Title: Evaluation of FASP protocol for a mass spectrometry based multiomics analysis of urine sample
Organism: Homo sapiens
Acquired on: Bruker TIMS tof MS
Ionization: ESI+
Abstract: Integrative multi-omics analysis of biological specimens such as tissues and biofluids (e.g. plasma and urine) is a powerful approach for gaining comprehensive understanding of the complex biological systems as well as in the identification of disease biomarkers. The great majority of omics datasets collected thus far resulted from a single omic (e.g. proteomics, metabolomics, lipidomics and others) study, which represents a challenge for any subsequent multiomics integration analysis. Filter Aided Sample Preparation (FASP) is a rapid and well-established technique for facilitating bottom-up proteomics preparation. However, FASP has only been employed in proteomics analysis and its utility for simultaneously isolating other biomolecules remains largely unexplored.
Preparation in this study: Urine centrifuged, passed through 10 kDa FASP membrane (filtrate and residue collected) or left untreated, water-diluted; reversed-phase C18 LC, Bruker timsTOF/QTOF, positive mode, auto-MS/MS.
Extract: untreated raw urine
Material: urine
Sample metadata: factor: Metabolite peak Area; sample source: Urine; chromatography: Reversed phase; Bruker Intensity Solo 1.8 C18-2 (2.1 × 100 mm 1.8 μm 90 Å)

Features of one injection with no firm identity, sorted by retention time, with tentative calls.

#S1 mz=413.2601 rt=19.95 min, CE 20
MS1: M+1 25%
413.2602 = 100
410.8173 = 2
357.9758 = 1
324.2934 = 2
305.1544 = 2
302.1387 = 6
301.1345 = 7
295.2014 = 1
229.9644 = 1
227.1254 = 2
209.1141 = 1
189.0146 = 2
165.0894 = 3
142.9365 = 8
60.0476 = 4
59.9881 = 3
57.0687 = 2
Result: Ion formula C24H38NaO4+; adduct and structure open. This scan alone may not settle the call.

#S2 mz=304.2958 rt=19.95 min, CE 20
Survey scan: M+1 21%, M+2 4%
304.2972 = 51 [C21H38N+ precursor]
291.0200 = 5
287.0493 = 5
264.9862 = 5
247.2878 = 5
232.2545 = 18
212.2349 = 28 [C14H30N+ loss of C7H8]
193.0852 = 5
175.1314 = 19
167.1625 = 5
152.1528 = 5
114.1495 = 5
91.0531 = 52 [C7H7+]
91.0404 = 7
58.0638 = 100 [C3H8N+]
40.9605 = 21
Result: Ion formula C21H38N+; adduct and structure open. This scan alone may not settle the call.

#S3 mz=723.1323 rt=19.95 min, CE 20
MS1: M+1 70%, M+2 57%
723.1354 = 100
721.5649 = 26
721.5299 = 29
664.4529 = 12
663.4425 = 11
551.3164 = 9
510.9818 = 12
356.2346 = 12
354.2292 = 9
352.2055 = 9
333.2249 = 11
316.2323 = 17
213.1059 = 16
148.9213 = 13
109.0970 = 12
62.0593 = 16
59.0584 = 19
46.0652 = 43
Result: Low-mass fragments fit 62.0593 C2H8NO+, 59.0584 C2H7N2+, 46.0652 C2H8N+. No formula scored well. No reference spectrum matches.

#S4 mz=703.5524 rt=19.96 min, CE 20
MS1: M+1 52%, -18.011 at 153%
703.5522 = 100 [C45H76NaO4+ precursor]
701.5366 = 31
371.0960 = 4
370.3461 = 2
355.0636 = 3
341.0150 = 2
337.2210 = 3
336.2167 = 13
335.2147 = 64 [C18H32NaO4+]
334.2003 = 12
333.1986 = 22 [C18H30NaO4+]
317.2056 = 2
266.9958 = 4
221.1114 = 2
184.0717 = 2
161.1295 = 5
147.0622 = 2
73.0457 = 3
Result: Likely formula C45H76O4 ([M+Na]+, ion C45H76NaO4+). This scan alone may not settle the call.

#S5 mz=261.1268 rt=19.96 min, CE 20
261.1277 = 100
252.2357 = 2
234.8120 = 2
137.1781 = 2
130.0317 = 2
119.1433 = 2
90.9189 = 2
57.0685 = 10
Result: Low-mass fragments fit 57.0685 C4H9+. Tentative formulas, best first: C19H17O+ 0.11. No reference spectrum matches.

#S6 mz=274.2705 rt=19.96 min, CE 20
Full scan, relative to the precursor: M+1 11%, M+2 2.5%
274.2710 = 100 [C16H36NO2+ precursor]
246.2459 = 2
240.7863 = 2
185.0569 = 2
145.0375 = 2
79.8873 = 2
70.0610 = 8
58.9541 = 2
57.0697 = 10 [C4H9+]
43.0538 = 17 [C3H7+]
41.0380 = 10 [C3H5+]
Result: Ion formula C16H36NO2+; adduct and structure open. This scan alone may not settle the call.
Candidates, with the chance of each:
- Palmitic acid, CCCCCCCCCCCCCCCC(=O)O as [M+NH4]+: 30%
- Lauryldiethanolamine, CCCCCCCCCCCCN(CCO)CCO as [M+H]+: 8%
- not listed: 62%

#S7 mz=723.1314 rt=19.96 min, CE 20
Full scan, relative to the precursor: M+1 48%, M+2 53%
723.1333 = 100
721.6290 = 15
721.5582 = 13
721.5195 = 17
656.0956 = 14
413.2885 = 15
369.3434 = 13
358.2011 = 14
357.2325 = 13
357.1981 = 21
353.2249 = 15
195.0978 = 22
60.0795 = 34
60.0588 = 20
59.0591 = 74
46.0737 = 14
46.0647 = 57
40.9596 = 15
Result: Low-mass fragments fit 60.0795 C3H10N+, 59.0591 C2H7N2+, 46.0647 C2H8N+. No formula scored well. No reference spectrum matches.

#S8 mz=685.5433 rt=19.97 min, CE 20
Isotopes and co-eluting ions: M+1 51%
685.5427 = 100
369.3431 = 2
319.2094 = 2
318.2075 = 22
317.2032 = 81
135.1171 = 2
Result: Best ion formula, uncertain: C45H74NaO3+. Much of the strong signal is not assigned to this ion.

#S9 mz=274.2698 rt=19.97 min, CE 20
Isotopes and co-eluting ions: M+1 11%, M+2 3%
274.2714 = 100 [C16H36NO2+ precursor]
256.2604 = 16 [C16H34NO+ loss of H2O]
255.2506 = 5
191.9602 = 9
187.2420 = 2
178.1271 = 2
153.0653 = 8
134.8939 = 2
111.9886 = 2
106.0839 = 26 [C4H12NO2+ loss of C12H24]
70.0639 = 10 [C4H8N+]
64.9219 = 2
58.0719 = 7
41.9481 = 2
41.0381 = 10 [C3H5+]
Result: Ion formula C16H36NO2+; adduct and structure open. This scan alone may not settle the call.
Candidates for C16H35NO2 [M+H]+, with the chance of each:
- Lauryldiethanolamine, CCCCCCCCCCCCN(CCO)CCO: 26%
- 14-(2-hydroxyethylamino)tetradecan-1-ol, OCCCCCCCCCCCCCCNCCO: 6%
- not listed: 68%

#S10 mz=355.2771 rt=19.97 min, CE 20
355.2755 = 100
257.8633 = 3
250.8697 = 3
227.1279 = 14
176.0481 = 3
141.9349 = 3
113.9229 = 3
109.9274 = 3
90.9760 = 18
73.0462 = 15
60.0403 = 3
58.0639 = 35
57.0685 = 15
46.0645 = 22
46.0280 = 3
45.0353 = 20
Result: Low-mass fragments fit 58.0639 C3H8N+, 57.0685 C4H9+, 46.0645 C2H8N+. No formula scored well. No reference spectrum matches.

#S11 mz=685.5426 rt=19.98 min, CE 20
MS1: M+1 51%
685.5438 = 100 [C45H74NaO3+ precursor]
319.2099 = 2
318.2068 = 6
317.2040 = 74 [C18H30NaO3+]
175.1465 = 2
161.1307 = 2
147.1139 = 2
Result: Likely the lipid CE 18:3;O (C45H74O3, [M+Na]+).

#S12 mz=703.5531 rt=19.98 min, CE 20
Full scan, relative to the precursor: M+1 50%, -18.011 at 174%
703.5539 = 100 [C45H76NaO4+ precursor]
701.5375 = 35
445.1122 = 2
371.0962 = 3
355.0663 = 3
341.0145 = 2
336.2177 = 12
335.2146 = 73 [C18H32NaO4+]
334.2222 = 1
334.2025 = 8
333.1991 = 18 [C18H30NaO4+]
285.0064 = 2
281.0497 = 2
223.0618 = 2
195.0952 = 2
175.1466 = 2
136.1178 = 2
125.1326 = 2
Result: Likely formula C45H76O4 ([M+Na]+, ion C45H76NaO4+). This scan alone may not settle the call.

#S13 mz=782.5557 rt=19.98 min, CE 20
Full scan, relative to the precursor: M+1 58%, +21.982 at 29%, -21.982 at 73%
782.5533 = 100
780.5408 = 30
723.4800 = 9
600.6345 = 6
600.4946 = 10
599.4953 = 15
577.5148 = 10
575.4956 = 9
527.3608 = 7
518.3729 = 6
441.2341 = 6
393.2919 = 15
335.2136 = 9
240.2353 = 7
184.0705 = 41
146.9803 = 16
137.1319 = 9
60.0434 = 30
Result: Precursor loses C3H9N to 723.4800. Low-mass fragments fit 60.0434 C2H6NO+. No formula scored well. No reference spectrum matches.

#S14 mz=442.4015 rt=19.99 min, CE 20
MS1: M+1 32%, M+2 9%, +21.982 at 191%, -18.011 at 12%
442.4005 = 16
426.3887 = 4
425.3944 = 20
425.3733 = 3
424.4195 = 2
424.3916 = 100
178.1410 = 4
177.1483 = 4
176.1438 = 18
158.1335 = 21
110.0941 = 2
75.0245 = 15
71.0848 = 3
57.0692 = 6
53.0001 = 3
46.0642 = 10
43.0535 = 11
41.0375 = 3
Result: Precursor loses H2O to 424.3916. Tentative formulas, best first: C30H52NO+ 0.87. Top candidate: [M+H]+ of C30H51NO. Assuming C30H52NO+: peaks explained: 424.3916 C30H50N+, 176.1438 C12H18N+, 57.0692 C4H9+, 46.0642 C2H8N+, 43.0535 C3H7+. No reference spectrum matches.

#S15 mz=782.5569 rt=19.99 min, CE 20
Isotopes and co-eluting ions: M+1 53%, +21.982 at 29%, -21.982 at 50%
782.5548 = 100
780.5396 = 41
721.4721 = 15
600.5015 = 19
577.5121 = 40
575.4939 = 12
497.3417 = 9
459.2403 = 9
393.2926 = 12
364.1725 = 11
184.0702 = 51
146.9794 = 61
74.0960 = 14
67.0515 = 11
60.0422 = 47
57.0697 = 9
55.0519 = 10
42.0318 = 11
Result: Low-mass fragments fit 74.0960 C4H12N+, 60.0422 C2H6NO+, 57.0697 C4H9+, 42.0318 C2H4N+. No formula scored well. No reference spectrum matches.

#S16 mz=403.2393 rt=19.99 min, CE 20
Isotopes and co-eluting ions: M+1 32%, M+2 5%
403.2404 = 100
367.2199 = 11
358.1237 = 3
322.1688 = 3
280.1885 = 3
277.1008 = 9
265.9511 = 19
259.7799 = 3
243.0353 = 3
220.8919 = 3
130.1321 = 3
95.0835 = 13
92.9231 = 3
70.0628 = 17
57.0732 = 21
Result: Precursor loses 2 H2O to 367.2199. Low-mass fragments fit 130.1321 C6H16N3+. No formula scored well. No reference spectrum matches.

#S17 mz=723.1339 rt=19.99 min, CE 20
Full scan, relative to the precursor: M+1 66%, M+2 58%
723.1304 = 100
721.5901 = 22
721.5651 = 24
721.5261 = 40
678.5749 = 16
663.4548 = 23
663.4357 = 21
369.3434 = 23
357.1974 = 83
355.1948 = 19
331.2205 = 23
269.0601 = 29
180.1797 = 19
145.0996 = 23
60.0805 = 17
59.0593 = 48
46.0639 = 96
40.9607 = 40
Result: Low-mass fragments fit 60.0805 C3H10N+, 59.0593 C2H7N2+, 46.0639 C2H8N+. No formula scored well. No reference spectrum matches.

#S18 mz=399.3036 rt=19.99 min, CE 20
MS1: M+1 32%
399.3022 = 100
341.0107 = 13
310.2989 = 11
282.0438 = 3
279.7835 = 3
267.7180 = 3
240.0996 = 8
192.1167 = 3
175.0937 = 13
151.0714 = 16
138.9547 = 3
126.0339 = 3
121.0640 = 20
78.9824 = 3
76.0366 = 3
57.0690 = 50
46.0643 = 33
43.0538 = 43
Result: Low-mass fragments fit 57.0690 C4H9+, 46.0643 C2H8N+, 43.0538 C3H7+. No formula scored well. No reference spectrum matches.

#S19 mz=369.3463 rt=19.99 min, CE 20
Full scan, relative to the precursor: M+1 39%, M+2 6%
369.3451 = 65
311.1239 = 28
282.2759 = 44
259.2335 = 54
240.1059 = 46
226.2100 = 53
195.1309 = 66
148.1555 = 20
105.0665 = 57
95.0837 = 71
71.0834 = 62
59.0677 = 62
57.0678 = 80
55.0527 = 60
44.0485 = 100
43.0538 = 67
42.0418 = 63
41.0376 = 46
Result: Low-mass fragments fit 148.1555 C5H18N5+, 71.0834 C5H11+, 57.0678 C4H9+, 55.0527 C4H7+, 44.0485 C2H6N+, 43.0538 C3H7+, 41.0376 C3H5+. Tentative formulas, best first: C22H45N2O2+ 0.46. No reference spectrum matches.

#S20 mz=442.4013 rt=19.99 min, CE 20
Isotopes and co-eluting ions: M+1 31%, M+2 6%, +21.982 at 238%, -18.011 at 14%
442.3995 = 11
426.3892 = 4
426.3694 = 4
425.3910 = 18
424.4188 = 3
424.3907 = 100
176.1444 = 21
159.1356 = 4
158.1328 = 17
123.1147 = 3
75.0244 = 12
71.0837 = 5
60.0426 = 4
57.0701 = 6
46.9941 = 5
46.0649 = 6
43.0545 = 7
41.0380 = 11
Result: Precursor loses H2O to 424.3907. Tentative formulas, best first: C30H52NO+ 0.90. Top candidate: [M+H]+ of C30H51NO. Assuming C30H52NO+: fragment formulas: 426.3694 C29H48NO+, 424.3907 C30H50N+, 176.1444 C12H18N+, 71.0837 C5H11+, 57.0701 C4H9+, 46.0649 C2H8N+, 43.0545 C3H7+, 41.0380 C3H5+. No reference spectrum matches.

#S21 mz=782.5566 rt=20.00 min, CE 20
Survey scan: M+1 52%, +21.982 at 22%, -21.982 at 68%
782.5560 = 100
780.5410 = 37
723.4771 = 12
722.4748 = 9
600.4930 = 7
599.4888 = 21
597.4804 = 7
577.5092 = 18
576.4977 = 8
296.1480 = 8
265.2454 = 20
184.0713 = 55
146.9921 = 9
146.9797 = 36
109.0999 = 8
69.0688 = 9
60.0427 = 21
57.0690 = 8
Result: Low-mass fragments fit 69.0688 C5H9+, 60.0427 C2H6NO+, 57.0690 C4H9+. No formula scored well. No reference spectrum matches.

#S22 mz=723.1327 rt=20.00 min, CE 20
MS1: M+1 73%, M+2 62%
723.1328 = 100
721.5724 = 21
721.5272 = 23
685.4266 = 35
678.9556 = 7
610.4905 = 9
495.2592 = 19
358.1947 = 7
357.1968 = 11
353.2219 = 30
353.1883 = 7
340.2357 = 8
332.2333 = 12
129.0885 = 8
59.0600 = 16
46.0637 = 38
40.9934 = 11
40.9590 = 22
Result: Low-mass fragments fit 59.0600 C2H7N2+, 46.0637 C2H8N+. No formula scored well. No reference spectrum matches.

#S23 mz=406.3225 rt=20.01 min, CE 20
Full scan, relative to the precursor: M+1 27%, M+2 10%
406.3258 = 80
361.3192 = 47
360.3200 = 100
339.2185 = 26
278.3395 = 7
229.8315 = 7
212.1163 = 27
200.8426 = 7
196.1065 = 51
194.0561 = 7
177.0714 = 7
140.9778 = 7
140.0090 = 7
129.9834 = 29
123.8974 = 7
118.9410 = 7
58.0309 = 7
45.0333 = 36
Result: Precursor loses CH2O2 to 360.3200. Low-mass fragments fit 45.0333 C2H5O+. Tentative formulas, best first: C20H44N3O5+ 0.20. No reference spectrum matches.

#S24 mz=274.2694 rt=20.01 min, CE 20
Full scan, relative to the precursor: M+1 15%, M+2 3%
274.2701 = 100 [C16H36NO2+ precursor]
268.2790 = 4
237.9558 = 4
235.9719 = 4
196.0096 = 4
184.8517 = 4
148.0972 = 4
141.9798 = 4
108.9441 = 4
106.0837 = 17
78.9028 = 4
62.0589 = 13 [C2H8NO+]
57.0685 = 27 [C4H9+]
45.0331 = 27 [C2H5O+]
44.0521 = 14
43.0536 = 46 [C3H7+]
Result: Ion formula C16H36NO2+; adduct and structure open. This scan alone may not settle the call.

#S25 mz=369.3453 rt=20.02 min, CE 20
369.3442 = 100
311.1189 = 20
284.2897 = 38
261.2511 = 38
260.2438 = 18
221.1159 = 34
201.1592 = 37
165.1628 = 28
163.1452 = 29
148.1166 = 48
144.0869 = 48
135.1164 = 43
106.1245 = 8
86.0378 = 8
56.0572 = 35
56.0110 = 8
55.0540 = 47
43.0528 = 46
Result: Low-mass fragments fit 56.0110 C2H2NO+, 55.0540 C4H7+, 43.0528 C3H7+. No formula scored well. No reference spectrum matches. The spectrum may be mixed.
